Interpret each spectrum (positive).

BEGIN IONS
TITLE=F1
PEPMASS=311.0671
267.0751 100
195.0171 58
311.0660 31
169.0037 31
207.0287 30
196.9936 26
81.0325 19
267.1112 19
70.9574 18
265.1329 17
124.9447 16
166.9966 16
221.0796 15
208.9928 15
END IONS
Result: Formula: undetermined. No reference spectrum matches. Eluted at 8.9 min.

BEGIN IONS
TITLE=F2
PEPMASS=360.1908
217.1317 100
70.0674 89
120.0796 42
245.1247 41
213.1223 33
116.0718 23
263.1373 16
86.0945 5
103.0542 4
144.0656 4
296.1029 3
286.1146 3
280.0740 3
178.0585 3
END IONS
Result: Ion formula C19H26N3O4+; adduct and structure open. This scan alone may not settle the call. Eluted at 8.8 min.

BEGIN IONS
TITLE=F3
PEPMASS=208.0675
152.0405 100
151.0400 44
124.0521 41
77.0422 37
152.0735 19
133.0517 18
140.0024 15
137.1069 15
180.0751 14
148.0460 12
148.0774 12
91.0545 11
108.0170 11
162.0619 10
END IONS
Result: Losses from the precursor: C2H4O2 to 148.0460. Formula: undetermined. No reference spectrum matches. Eluted at 8.9 min.

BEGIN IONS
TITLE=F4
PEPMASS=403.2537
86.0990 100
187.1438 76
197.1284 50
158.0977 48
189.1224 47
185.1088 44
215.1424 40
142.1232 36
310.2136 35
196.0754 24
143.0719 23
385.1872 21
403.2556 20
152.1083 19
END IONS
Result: By mass alone: 152.1083 C9H14NO+, 142.1232 C8H16NO+. Formula: undetermined. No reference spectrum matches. Eluted at 8.9 min.

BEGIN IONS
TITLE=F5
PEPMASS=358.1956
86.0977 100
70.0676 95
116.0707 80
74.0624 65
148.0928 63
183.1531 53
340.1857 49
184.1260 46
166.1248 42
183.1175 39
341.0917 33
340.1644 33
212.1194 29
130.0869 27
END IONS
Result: Tentative composition C16H28N3O6+. Eluted at 8.9 min.

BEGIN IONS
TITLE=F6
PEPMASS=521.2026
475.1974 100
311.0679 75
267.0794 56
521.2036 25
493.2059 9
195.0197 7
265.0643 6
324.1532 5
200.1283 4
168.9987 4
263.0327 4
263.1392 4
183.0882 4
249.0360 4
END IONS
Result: Losses from the precursor: CH2O2 to 475.1974. Candidate ion formulas, none certain: C27H29N4O7+ (94% of fragment height). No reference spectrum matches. Eluted at 8.9 min.

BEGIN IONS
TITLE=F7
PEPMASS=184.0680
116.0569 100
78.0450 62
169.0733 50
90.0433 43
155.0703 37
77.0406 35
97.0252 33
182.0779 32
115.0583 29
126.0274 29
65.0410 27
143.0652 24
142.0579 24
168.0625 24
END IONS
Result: Ion formula C9H11O4+; adduct and structure open. The selected precursor is its M+1 isotope peak. Eluted at 8.9 min.

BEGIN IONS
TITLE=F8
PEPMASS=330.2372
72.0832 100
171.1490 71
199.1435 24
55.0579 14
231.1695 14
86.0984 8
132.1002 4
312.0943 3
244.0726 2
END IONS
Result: Tentative composition C16H32N3O4+. The call may need more than this one scan. Some main peaks are unassigned, so the spectrum may be mixed. Eluted at 8.9 min.

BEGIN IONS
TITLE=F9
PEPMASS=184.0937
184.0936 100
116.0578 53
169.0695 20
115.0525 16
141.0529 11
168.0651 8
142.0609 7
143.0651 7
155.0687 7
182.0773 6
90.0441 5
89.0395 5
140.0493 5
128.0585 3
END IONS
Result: Formula: undetermined. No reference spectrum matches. Eluted at 8.9 min.

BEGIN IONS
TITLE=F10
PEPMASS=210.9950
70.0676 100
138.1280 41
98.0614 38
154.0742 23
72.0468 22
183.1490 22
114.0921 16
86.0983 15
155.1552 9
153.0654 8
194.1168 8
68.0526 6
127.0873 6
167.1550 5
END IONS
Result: Formula: undetermined. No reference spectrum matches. Eluted at 9.0 min.

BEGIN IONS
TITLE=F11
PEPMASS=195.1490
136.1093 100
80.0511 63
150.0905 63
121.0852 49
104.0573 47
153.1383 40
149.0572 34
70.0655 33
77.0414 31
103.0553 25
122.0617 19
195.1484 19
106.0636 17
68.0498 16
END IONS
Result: Ion formula C11H19N2O+; adduct and structure open. This scan alone may not settle the call. Some main peaks are unassigned, so the spectrum may be mixed. Eluted at 8.9 min.

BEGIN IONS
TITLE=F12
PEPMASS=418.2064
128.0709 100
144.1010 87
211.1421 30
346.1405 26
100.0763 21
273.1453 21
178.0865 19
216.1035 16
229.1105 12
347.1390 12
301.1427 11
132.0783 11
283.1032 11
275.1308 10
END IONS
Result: By mass alone: 100.0763 C5H10NO+. Formula: undetermined. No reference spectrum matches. Eluted at 8.9 min.

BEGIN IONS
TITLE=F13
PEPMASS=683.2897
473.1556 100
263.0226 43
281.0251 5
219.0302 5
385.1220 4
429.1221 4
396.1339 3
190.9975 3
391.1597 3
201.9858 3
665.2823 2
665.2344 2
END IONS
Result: Candidate ion formulas, none certain: C34H43N4O11+ (85% of fragment height). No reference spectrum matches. Eluted at 8.9 min.

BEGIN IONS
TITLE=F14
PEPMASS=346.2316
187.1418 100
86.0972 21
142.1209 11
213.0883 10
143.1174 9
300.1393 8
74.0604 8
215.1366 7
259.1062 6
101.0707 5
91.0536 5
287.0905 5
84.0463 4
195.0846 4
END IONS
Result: By mass alone: 101.0707 C4H9N2O+, 86.0972 C5H12N+, 74.0604 C3H8NO+. Possible markers: 86.0972 (leucine or isoleucine immonium). Formula: undetermined. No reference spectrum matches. Eluted at 8.9 min.

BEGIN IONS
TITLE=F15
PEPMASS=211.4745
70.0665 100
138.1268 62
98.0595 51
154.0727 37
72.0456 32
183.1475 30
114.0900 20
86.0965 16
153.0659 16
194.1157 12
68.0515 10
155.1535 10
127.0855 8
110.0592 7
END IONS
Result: Formula: undetermined. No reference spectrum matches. Eluted at 8.9 min.

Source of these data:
Source given for the study: vinegar
MS platform: Agilent 5977B,  TripleTOF5600
Sample: material: commercial vinegar
Data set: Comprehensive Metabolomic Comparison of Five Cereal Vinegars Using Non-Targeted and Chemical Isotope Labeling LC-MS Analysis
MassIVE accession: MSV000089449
